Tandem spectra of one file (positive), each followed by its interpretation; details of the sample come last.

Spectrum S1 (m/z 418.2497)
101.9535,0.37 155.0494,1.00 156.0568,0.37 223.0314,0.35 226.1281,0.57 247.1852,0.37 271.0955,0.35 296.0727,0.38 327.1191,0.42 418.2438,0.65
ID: Tentatively COc1ccccc1N1CCN(CCCCNC(=O)c2ccc3ccccc3c2)CC1 (C26H31N3O2, [M+H]+). Much of the strong signal is not assigned to this ion. RT = 4.0 min

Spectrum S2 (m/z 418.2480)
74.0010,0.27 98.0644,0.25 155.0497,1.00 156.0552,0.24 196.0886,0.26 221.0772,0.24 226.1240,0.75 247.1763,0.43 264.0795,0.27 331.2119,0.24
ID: [M+H]+ of C26H31N3O2, probably COc1ccccc1N1CCN(CCCCNC(=O)c2ccc3ccccc3c2)CC1. Much of the strong signal is not assigned to this ion. RT = 4.1 min

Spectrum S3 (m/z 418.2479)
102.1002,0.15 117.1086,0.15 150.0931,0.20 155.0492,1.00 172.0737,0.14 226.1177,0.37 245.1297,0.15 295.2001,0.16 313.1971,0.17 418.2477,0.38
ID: [M+H]+ of C26H31N3O2, probably COc1ccccc1N1CCN(CCCCNC(=O)c2ccc3ccccc3c2)CC1. Much of the strong signal is not assigned to this ion. RT = 4.1 min

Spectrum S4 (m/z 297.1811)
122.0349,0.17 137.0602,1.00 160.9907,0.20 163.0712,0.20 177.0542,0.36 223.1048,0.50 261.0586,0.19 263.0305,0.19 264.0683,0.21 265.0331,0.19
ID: Tentative composition C15H25N2O4+. Much of the strong signal is not assigned to this ion. RT = 4.2 min

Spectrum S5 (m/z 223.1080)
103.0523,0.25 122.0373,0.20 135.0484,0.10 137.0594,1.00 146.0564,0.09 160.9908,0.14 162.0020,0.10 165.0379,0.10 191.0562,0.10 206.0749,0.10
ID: Tentative composition C11H15N2O3+. RT = 4.2 min.
Annotated peaks: 137.0594 = C8H9O2+ (loss of C3H6N2O) | 103.0523 = C8H7+ (loss of C3H8N2O3)

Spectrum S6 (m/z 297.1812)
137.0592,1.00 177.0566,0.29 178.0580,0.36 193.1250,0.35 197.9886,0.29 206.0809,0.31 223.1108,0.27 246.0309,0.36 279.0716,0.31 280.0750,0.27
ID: Tentative composition C15H25N2O4+. A better scan would help confirm this. Much of the strong signal is not assigned to this ion. RT = 4.2 min

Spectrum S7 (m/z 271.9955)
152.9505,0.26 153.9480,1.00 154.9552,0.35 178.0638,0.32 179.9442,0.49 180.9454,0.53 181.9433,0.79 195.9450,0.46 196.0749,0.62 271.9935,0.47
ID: Reads as inorganic or metal-containing ion. RT = 4.5 min

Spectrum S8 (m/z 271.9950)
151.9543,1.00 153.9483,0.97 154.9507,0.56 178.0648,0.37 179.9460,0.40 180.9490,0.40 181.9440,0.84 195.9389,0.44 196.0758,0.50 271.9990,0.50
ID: Reads as inorganic or metal-containing ion. A better scan would help confirm this. RT = 4.6 min

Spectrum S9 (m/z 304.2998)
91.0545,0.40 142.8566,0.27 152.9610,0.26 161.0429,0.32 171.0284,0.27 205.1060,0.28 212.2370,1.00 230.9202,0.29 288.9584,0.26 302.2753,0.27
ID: Tentative composition C21H38N+. Much of the strong signal is not assigned to this ion. RT = 5.4 min

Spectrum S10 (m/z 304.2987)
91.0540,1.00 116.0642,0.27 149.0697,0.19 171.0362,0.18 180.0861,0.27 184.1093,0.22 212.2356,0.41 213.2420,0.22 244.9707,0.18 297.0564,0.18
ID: Composition C21H38N+; not identified further. Much of the strong signal is not assigned to this ion. RT = 5.5 min

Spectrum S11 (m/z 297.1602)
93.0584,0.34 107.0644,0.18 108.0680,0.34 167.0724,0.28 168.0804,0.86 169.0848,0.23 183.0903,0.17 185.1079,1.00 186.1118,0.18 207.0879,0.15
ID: Ion C18H21N2O2+, likely [M+H]+ of C18H20N2O2; structure open. RT = 5.5 min.
Annotated peaks: 185.1079 = C12H13N2+ (loss of C6H8O2) | 183.0903 = C12H11N2+ (loss of C6H10O2) | 168.0804 = C12H10N+ (loss of C6H11NO2)

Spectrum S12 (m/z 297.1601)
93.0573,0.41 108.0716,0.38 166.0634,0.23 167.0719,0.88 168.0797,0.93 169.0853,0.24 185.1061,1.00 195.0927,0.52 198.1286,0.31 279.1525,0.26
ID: Ion C18H21N2O2+, likely [M+H]+ of C18H20N2O2; structure open. RT = 5.5 min

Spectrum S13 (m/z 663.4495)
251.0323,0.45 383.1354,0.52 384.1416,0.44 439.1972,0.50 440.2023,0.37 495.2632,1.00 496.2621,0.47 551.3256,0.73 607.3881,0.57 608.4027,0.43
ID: Tentatively Tris(2,4-di-tert-butylphenyl)phosphate, CC(C)(C)c1ccc(OP(=O)(Oc2ccc(C(C)(C)C)cc2C(C)(C)C)Oc2ccc(C(C)(C)C)cc2C(C)(C)C)c(C(C)(C)C)c1 or a related isomer (C42H63O4P, [M+H]+). RT = 5.6 min

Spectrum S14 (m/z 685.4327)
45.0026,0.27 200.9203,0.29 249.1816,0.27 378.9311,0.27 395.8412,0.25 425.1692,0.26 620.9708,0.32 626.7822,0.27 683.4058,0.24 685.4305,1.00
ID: Composition C42H63NaO4P+; not identified further. Another ion of the same compound would help confirm this. Much of the strong signal is not assigned to this ion. RT = 5.6 min

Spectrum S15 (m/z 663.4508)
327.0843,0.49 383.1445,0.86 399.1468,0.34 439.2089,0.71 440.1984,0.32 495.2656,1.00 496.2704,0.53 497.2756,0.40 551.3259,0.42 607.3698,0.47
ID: Tentative composition C42H64O4P+. A better scan would help confirm this. Much of the strong signal is not assigned to this ion. RT = 5.6 min

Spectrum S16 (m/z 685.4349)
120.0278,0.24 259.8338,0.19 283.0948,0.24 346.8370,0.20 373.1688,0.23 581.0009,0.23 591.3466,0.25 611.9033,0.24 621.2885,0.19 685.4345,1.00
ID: Composition C42H63NaO4P+; not identified further. Another ion of the same compound would help confirm this. Much of the strong signal is not assigned to this ion. RT = 5.6 min

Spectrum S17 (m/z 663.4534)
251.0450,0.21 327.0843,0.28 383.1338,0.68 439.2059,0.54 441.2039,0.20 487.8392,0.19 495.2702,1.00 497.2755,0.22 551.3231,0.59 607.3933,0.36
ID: Composition C42H64O4P+; not identified further. Much of the strong signal is not assigned to this ion. RT = 5.6 min

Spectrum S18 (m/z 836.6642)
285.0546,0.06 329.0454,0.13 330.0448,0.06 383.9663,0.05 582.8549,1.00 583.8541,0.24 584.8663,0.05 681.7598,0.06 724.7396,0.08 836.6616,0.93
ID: Tentative composition C49H90NO9+. Much of the strong signal is not assigned to this ion. RT = 5.6 min

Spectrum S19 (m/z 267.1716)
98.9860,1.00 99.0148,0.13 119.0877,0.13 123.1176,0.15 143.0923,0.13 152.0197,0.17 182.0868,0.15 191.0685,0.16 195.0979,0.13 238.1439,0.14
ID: Composition C12H28O4P+; not identified further. A better scan would help confirm this. Much of the strong signal is not assigned to this ion. RT = 5.7 min

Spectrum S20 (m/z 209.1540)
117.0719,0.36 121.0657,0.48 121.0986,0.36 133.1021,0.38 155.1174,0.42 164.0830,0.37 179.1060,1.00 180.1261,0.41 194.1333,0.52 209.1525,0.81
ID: Tentative composition C13H21O2+. Much of the strong signal is not assigned to this ion. RT = 5.8 min

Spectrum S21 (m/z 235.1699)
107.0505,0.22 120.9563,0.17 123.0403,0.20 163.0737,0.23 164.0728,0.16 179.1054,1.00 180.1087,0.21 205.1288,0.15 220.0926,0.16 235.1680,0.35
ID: Tentative composition C15H23O2+. RT = 5.8 min

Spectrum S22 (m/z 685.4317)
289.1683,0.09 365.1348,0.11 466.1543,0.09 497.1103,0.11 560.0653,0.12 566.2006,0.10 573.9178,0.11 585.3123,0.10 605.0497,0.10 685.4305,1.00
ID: Tentative composition C42H63NaO4P+. Another ion of the same compound would help confirm this. RT = 5.8 min

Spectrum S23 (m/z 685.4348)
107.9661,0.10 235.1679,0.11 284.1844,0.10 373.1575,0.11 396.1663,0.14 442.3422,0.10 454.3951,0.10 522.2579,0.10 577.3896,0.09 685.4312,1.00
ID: Tentative composition C42H63NaO4P+. Another ion of the same compound would help confirm this. RT = 5.8 min

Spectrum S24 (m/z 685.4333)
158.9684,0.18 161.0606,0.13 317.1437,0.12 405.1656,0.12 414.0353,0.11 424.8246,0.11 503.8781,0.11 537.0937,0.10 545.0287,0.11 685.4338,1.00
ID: Tentative composition C42H63NaO4P+. Another ion of the same compound would help confirm this. RT = 5.9 min

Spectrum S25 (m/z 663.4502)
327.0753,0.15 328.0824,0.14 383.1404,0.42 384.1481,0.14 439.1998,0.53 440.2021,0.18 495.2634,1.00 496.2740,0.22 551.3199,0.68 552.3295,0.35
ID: Tentative composition C42H64O4P+. RT = 5.9 min.
Candidates for C42H63O4P [M+H]+, with the chance of each: Tris(2,4-di-tert-butylphenyl)phosphate, CC(C)(C)c1ccc(OP(=O)(Oc2ccc(C(C)(C)C)cc2C(C)(C)C)Oc2ccc(C(C)(C)C)cc2C(C)(C)C)c(C(C)(C)C)c1 0.19 | other 0.81
Annotated peaks: 495.2634 = C30H40O4P+ (loss of C12H24) | 439.1998 = C26H32O4P+ | 383.1404 = C22H24O4P+ | 327.0753 = C18H16O4P+

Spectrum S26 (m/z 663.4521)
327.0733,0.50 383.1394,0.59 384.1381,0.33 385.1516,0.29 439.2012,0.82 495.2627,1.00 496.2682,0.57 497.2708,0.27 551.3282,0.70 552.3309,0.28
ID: Composition C42H64O4P+; not identified further. RT = 5.9 min

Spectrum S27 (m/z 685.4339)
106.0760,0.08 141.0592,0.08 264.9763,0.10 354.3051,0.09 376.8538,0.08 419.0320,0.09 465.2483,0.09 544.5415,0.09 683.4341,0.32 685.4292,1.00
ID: Tentative composition C42H63NaO4P+. Another ion of the same compound would help confirm this. RT = 6.1 min

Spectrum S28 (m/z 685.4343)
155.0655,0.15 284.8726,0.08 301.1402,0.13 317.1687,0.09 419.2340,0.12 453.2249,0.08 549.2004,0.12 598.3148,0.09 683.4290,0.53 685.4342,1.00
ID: Composition C42H63NaO4P+; not identified further. Another ion of the same compound would help confirm this. RT = 6.1 min

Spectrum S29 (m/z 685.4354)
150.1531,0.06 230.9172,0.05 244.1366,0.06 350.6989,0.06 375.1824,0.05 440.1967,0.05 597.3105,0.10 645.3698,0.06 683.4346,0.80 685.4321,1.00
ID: Composition C42H63NaO4P+; not identified further. Another ion of the same compound would help confirm this. RT = 6.1 min

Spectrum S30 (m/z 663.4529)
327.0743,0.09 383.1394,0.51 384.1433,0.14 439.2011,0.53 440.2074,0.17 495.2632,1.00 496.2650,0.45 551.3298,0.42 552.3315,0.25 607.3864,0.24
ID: [M+H]+ of C42H63O4P, probably Tris(2,4-di-tert-butylphenyl)phosphate, CC(C)(C)c1ccc(OP(=O)(Oc2ccc(C(C)(C)C)cc2C(C)(C)C)Oc2ccc(C(C)(C)C)cc2C(C)(C)C)c(C(C)(C)C)c1. RT = 6.1 min.
Candidates for C42H63O4P [M+H]+, with the chance of each: Tris(2,4-di-tert-butylphenyl)phosphate, CC(C)(C)c1ccc(OP(=O)(Oc2ccc(C(C)(C)C)cc2C(C)(C)C)Oc2ccc(C(C)(C)C)cc2C(C)(C)C)c(C(C)(C)C)c1 0.79 | other 0.21
Annotated peaks: 607.3864 = C38H56O4P+ (loss of C4H8) | 551.3298 = C34H48O4P+ (loss of C8H16) | 495.2632 = C30H40O4P+ (loss of C12H24) | 439.2011 = C26H32O4P+ | 383.1394 = C22H24O4P+ | 327.0743 = C18H16O4P+

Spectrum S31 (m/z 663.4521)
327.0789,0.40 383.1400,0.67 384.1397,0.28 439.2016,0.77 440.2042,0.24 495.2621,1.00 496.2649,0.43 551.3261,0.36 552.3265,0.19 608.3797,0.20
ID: [M+H]+ of C42H63O4P, probably Tris(2,4-di-tert-butylphenyl)phosphate, CC(C)(C)c1ccc(OP(=O)(Oc2ccc(C(C)(C)C)cc2C(C)(C)C)Oc2ccc(C(C)(C)C)cc2C(C)(C)C)c(C(C)(C)C)c1. RT = 6.2 min.
Candidates for C42H63O4P [M+H]+, with the chance of each: Tris(2,4-di-tert-butylphenyl)phosphate, CC(C)(C)c1ccc(OP(=O)(Oc2ccc(C(C)(C)C)cc2C(C)(C)C)Oc2ccc(C(C)(C)C)cc2C(C)(C)C)c(C(C)(C)C)c1 0.77 | other 0.23
Annotated peaks: 551.3261 = C34H48O4P+ (loss of C8H16) | 495.2621 = C30H40O4P+ (loss of C12H24) | 439.2016 = C26H32O4P+ | 383.1400 = C22H24O4P+

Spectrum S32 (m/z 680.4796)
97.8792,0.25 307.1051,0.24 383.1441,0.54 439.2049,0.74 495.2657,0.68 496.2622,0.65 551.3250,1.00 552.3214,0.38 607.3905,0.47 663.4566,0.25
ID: Tentative composition C42H67NO4P+. RT = 6.2 min.
Annotated peaks: 663.4566 = C42H64O4P+ (loss of NH3) | 607.3905 = C38H56O4P+ (loss of C4H11N) | 552.3214 = C33H47NO4P+ (loss of C9H20) | 551.3250 = C34H48O4P+ (loss of C8H19N) | 496.2622 = C29H39NO4P+ (loss of C13H28) | 495.2657 = C30H40O4P+ (loss of C12H27N) | 439.2049 = C26H32O4P+ | 383.1441 = C22H24O4P+ | 307.1051 = C16H20O4P+

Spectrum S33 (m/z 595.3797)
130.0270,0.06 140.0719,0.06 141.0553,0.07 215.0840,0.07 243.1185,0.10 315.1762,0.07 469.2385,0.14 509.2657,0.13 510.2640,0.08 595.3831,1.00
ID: Tentative composition C33H55O9+. A better scan would help confirm this. RT = 6.2 min

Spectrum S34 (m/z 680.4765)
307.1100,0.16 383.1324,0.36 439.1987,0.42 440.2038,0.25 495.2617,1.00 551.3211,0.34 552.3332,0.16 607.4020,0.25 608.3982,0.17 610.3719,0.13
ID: Tentative composition C42H67NO4P+. Another ion of the same compound would help confirm this. RT = 6.2 min.
Annotated peaks: 551.3211 = C34H48O4P+ (loss of C8H19N) | 495.2617 = C30H40O4P+ (loss of C12H27N) | 439.1987 = C26H32O4P+

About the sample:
MS platform: maXis
Run type: standard
Extract: methanol
Dose: 10 µM
Data set: NIH Pharmacologically Active Library
